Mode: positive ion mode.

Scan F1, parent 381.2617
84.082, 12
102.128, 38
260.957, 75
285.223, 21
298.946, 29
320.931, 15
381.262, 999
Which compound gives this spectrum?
By mass alone: 102.128 C6H16N+, 84.082 C5H10N+. It comes off at 193 s.

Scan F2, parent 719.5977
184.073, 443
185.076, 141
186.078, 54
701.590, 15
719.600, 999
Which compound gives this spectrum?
Tentatively the lipid SM 35:1;O2 (C40H81N2O6P, [M+H]+). The selected precursor is its M+2 isotope peak. Estimated probability 0.54. It comes off at 374 s.

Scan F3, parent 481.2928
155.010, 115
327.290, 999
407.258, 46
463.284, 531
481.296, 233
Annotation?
Neutral losses: H2O to 463.284. Peaks explained: 463.284 C23H44O7P+, 327.290 C20H39O3+. Tentatively the lipid LPG 17:0 (C23H47O9P, [M+H-H2O]+). Estimated probability 0.59. It comes off at 382 s.

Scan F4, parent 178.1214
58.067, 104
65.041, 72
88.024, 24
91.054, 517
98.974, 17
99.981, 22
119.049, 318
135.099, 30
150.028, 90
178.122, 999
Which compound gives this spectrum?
Neutral losses: C3H9N to 119.049. By mass alone: 91.054 C7H7+. Formula candidates: C11H16NO+, score 0.30. It comes off at 214 s.

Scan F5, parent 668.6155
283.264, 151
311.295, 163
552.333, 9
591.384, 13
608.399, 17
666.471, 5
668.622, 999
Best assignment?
Best ion formula, uncertain: C41H82NO5+. It comes off at 454 s.

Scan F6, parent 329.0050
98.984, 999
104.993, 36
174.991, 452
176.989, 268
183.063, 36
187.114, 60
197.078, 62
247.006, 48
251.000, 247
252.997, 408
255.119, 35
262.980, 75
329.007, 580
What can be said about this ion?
Formula candidates: C6H11N4O8P2+, score 0.08. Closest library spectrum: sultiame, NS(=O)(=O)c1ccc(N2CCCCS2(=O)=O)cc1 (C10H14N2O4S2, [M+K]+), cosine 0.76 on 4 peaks; too weak to name it. It comes off at 96 s.

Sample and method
Sample metadata: material: lipid standards; run type: standard
Project: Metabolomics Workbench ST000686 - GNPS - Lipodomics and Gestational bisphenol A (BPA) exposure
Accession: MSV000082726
